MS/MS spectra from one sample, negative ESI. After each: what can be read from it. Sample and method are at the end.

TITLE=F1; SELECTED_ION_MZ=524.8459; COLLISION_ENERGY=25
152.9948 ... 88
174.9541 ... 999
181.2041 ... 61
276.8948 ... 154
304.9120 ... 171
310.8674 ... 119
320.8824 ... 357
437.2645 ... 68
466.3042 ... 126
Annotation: Likely inorganic or metal-containing ion. It comes off at 4.2 min.

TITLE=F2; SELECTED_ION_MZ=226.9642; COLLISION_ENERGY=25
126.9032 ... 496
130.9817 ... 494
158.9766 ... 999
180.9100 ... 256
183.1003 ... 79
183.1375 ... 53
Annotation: Likely inorganic or metal-containing ion. The spectrum may be mixed. It comes off at 3.7 min.

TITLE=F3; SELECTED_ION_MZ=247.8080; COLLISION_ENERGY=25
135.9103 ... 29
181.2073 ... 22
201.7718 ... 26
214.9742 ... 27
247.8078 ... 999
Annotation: Likely inorganic or metal-containing ion. It comes off at 4.7 min.

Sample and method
Organism: Mus musculus
MS platform: Thermo Q Exactive Plus Orbitrap
Sample: material: liver; method: negative mode, reversed phase C18; genotype: LBP overexpression knock-in (LBP KI/KI); treatment: normal diet; time: 16 weeks; chromatography: Reversed phase; ACQUITY UPLC CSH C18 (100 x 2.1mm,1.7um)
Dataset: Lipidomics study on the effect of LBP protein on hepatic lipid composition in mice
